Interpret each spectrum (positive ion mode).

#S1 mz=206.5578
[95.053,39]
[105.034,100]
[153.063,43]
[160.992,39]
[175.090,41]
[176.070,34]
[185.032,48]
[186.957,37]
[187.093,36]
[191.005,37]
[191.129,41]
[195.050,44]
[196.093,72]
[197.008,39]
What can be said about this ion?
Unknown. Retention time: 145 s.

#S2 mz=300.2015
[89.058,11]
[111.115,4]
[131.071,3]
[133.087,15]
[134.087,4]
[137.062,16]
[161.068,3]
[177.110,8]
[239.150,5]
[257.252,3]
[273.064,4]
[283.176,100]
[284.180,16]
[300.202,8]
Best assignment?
Tentatively Hexaethylene glycol, OCCOCCOCCOCCOCCOCCO (C12H26O7, [M+NH4]+). This scan alone may not settle the call. Retention time: 146 s.
Candidates for C12H26O7 [M+NH4]+, with the chance of each: Hexaethylene glycol, OCCOCCOCCOCCOCCOCCO: 0.66 | other: 0.34
Peak formulas, by exact mass: 300.202 C12H30NO7+ precursor | 283.176 C12H27O7+ | 239.150 C10H23O6+ | 133.087 C6H13O3+

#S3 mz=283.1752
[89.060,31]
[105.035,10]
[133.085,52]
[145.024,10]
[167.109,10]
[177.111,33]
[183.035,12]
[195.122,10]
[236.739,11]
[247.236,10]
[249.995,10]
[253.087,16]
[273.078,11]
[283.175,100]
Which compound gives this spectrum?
Tentatively Hexaethylene glycol, OCCOCCOCCOCCOCCOCCO (C12H26O7, [M+H]+). Retention time: 148 s.

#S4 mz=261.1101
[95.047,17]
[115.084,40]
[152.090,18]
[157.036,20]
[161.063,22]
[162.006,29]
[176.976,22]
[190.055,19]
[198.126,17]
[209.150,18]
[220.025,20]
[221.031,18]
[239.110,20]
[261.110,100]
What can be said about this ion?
Tentative composition C13H18NaO4+. Another ion of the same compound would help confirm this. Some main peaks are unassigned, so the spectrum may be mixed. Retention time: 149 s.

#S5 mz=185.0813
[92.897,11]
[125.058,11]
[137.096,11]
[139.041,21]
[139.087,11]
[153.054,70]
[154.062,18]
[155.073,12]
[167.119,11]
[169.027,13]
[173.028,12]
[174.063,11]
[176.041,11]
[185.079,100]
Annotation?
Tentative composition C9H13O4+. May be an in-source fragment. Retention time: 150 s.

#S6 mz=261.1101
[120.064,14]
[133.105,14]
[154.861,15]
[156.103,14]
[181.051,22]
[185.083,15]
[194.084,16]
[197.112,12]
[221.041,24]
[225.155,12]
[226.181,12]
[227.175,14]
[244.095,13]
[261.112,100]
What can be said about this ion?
Tentative composition C13H18NaO4+. Another ion of the same compound would help confirm this. Some main peaks are unassigned, so the spectrum may be mixed. Retention time: 151 s.

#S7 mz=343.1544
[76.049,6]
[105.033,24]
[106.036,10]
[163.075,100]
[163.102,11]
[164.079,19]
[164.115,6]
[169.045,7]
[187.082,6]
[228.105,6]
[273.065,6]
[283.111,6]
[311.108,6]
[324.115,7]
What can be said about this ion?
[M+H]+ of C20H22O5; probably Di(propylene glycol) dibenzoate, CC(COCC(C)OC(=O)c1ccccc1)OC(=O)c1ccccc1 or a near isomer. Retention time: 151 s.
Candidates for C20H22O5 [M+H]+, with the chance of each: Di(propylene glycol) dibenzoate, CC(COCC(C)OC(=O)c1ccccc1)OC(=O)c1ccccc1: 0.47 | 2-(2-benzoyloxypropoxy)propyl benzoate, CC(COC(=O)c1ccccc1)OCC(C)OC(=O)c1ccccc1: 0.06 | 3-(3-benzoyloxypropoxy)propyl benzoate, O=C(OCCCOCCCOC(=O)c1ccccc1)c1ccccc1: 0.05 | other: 0.42
Peak formulas, by exact mass: 163.075 C10H11O2+ | 105.033 C7H5O+

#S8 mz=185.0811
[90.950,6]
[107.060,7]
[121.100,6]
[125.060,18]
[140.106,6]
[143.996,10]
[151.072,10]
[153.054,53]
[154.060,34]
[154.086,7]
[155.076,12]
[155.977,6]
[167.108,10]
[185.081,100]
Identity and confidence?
The ion is C9H13O4+. May be an in-source fragment. Retention time: 152 s.

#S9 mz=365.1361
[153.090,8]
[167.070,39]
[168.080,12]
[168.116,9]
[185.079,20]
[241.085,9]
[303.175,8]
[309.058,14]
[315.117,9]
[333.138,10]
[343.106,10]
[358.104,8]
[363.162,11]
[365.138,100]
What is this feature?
Tentative composition C20H22NaO5+. Another ion of the same compound would help confirm this. Retention time: 152 s.

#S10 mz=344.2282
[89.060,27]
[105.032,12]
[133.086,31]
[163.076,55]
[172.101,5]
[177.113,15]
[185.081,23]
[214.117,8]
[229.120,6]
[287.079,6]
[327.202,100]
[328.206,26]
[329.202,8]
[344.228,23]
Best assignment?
[M+NH4]+ of C14H30O8, probably heptaethylene glycol, OCCOCCOCCOCCOCCOCCOCCO. Retention time: 153 s.
Candidates for C14H30O8 [M+NH4]+, with the chance of each: heptaethylene glycol, OCCOCCOCCOCCOCCOCCOCCO: 0.89 | other: 0.11
Peak formulas, by exact mass: 344.228 C14H34NO8+ precursor | 327.202 C14H31O8+ | 185.081 C9H13O4+ | 177.113 C8H17O4+ from *CCOCCOCCOCCO | 163.076 C10H11O2+ | 133.086 C6H13O3+ from *CCOCCOCCO | 105.032 C7H5O+ | 89.060 C4H9O2+ from *CCOCCO

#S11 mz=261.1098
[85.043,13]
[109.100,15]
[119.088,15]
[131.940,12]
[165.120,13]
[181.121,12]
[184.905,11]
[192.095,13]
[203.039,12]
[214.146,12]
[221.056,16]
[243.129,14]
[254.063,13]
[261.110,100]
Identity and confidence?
Tentative composition C13H18NaO4+. Another ion of the same compound would help confirm this. Some main peaks are unassigned, so the spectrum may be mixed. Retention time: 157 s.

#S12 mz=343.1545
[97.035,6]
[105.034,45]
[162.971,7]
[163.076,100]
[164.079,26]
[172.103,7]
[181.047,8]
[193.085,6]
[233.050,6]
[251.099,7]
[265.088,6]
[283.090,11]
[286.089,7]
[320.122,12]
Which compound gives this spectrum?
[M+H]+ of C20H22O5; probably Di(propylene glycol) dibenzoate, CC(COCC(C)OC(=O)c1ccccc1)OC(=O)c1ccccc1 or a near isomer. Retention time: 163 s.
Candidates for C20H22O5 [M+H]+, with the chance of each: Di(propylene glycol) dibenzoate, CC(COCC(C)OC(=O)c1ccccc1)OC(=O)c1ccccc1: 0.43 | 2-(2-benzoyloxypropoxy)propyl benzoate, CC(COC(=O)c1ccccc1)OCC(C)OC(=O)c1ccccc1: 0.15 | 3-(3-benzoyloxypropoxy)propyl benzoate, O=C(OCCCOCCCOC(=O)c1ccccc1)c1ccccc1: 0.08 | other: 0.34
Peak formulas, by exact mass: 265.088 C17H13O3+ | 193.085 C11H13O3+ | 163.076 C10H11O2+ | 105.034 C7H5O+

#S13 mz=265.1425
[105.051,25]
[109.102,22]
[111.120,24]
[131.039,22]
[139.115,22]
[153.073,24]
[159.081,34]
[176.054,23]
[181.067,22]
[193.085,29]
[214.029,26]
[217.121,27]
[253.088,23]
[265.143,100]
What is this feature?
Tentative composition C15H21O4+. This scan alone may not settle the call. Some main peaks are unassigned, so the spectrum may be mixed. Retention time: 164 s.

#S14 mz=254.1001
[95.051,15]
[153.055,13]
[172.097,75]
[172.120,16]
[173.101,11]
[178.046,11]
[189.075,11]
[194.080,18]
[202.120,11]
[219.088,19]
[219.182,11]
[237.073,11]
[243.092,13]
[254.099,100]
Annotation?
Tentative composition C10H17NNaO5+. Another ion of the same compound would help confirm this. Retention time: 164 s.

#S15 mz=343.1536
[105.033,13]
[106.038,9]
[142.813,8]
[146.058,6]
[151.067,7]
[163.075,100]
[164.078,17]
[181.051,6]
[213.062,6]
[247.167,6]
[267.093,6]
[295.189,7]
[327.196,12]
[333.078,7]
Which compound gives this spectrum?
[M+H]+ of C20H22O5; probably Di(propylene glycol) dibenzoate, CC(COCC(C)OC(=O)c1ccccc1)OC(=O)c1ccccc1 or a near isomer. Retention time: 165 s.
Candidates for C20H22O5 [M+H]+, with the chance of each: Di(propylene glycol) dibenzoate, CC(COCC(C)OC(=O)c1ccccc1)OC(=O)c1ccccc1: 0.43 | other: 0.57
Peak formulas, by exact mass: 181.051 C9H9O4+ | 163.075 C10H11O2+ | 105.033 C7H5O+

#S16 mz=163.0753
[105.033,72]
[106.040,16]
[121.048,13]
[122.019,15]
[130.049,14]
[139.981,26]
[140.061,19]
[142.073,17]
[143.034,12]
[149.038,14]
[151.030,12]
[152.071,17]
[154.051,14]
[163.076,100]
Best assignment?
Tentative composition C10H11O2+. May be an in-source fragment. Some main peaks are unassigned, so the spectrum may be mixed. Retention time: 165 s.

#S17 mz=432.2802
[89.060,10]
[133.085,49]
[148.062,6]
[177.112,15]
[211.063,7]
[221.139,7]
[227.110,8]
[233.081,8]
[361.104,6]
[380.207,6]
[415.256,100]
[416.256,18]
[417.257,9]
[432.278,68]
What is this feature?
Tentative composition C18H42NO10+. Another ion of the same compound would help confirm this. Retention time: 167 s.
Peak formulas, by exact mass: 432.278 C18H42NO10+ precursor | 415.256 C18H39O10+ | 221.139 C10H21O5+ | 177.112 C8H17O4+ | 133.085 C6H13O3+ | 89.060 C4H9O2+

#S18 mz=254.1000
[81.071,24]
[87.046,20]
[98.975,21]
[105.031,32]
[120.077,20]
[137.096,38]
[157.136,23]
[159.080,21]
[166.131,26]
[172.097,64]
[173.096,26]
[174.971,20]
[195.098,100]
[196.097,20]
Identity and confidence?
Tentative composition C10H17NNaO5+. This scan alone may not settle the call. Retention time: 168 s.

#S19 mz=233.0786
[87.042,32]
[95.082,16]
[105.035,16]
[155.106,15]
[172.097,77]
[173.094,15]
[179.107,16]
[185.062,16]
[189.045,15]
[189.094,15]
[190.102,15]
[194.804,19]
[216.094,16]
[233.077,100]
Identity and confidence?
Tentative composition C11H14NaO4+. Another ion of the same compound would help confirm this. Some main peaks are unassigned, so the spectrum may be mixed. Retention time: 169 s.

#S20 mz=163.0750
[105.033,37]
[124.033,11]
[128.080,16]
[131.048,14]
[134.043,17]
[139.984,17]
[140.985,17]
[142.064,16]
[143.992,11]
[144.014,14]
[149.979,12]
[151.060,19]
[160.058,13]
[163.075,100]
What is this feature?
Tentative composition C10H11O2+. This scan alone may not settle the call. Retention time: 170 s.

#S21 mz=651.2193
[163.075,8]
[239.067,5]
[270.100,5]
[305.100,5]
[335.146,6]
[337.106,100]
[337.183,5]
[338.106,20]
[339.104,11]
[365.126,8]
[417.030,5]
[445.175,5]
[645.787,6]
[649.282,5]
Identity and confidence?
Tentative composition C36H36NaO10+. Another ion of the same compound would help confirm this. Retention time: 170 s.
Peak formulas, by exact mass: 445.175 C29H26NaO3+ | 365.126 C18H21O8+ | 239.067 C13H12NaO3+ | 163.075 C10H11O2+

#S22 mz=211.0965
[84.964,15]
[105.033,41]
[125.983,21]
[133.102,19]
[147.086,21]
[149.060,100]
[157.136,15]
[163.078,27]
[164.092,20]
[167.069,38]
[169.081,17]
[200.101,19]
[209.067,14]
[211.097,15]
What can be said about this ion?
The ion is C11H15O4+. Some main peaks are unassigned, so the spectrum may be mixed. Retention time: 172 s.

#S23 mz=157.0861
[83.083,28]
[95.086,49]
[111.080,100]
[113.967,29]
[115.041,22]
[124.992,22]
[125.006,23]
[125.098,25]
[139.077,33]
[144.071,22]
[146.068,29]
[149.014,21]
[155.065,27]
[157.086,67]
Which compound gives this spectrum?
The ion is C8H13O3+. Some main peaks are unassigned, so the spectrum may be mixed. Retention time: 173 s.

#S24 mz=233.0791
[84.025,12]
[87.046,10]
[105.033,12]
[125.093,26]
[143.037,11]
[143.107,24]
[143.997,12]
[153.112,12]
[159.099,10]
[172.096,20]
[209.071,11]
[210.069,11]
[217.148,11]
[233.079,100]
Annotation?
Tentative composition C11H14NaO4+. Another ion of the same compound would help confirm this. Retention time: 174 s.

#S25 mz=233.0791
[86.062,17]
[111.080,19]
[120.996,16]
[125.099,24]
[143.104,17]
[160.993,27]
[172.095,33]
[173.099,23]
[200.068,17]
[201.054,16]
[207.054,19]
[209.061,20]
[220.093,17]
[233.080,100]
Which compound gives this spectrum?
Tentative composition C11H14NaO4+. Another ion of the same compound would help confirm this. Some main peaks are unassigned, so the spectrum may be mixed. Retention time: 176 s.

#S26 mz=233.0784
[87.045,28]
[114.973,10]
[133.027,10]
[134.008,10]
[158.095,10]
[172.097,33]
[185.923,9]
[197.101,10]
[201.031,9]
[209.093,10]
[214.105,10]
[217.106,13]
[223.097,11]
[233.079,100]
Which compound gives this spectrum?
Tentative composition C11H14NaO4+. Another ion of the same compound would help confirm this. Retention time: 177 s.

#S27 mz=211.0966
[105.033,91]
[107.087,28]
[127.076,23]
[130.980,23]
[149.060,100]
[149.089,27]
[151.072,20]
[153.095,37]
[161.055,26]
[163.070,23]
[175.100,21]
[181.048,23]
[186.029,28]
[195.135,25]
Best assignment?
Ion C11H15O4+, likely [M+H]+ of C11H14O4; structure open. Some main peaks are unassigned, so the spectrum may be mixed. Retention time: 179 s.

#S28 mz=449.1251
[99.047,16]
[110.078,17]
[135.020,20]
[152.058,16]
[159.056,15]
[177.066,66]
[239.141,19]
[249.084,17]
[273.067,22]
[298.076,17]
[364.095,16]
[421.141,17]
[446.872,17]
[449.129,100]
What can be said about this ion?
Tentative composition C15H32O9P3+. This scan alone may not settle the call. Retention time: 180 s.
Peak formulas, by exact mass: 449.129 C15H32O9P3+ precursor | 273.067 C8H19O6P2+ | 239.141 C10H24O4P+ | 135.020 C4H8O3P+

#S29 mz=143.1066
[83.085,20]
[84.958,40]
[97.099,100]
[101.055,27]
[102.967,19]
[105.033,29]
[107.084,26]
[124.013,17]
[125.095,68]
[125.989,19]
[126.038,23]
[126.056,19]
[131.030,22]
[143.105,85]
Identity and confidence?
Neutral losses: H2O to 125.095, C2H4O2 to 83.085. Fragments with one fitting formula: 83.085 C6H11+. Retention time: 180 s.

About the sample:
Organism or sample type: Homo sapiens
MS platform: maXis (Bruker Daltonics maXis series)
Preparation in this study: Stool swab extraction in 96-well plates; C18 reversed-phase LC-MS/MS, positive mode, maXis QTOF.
Run details: material: human stool
Project: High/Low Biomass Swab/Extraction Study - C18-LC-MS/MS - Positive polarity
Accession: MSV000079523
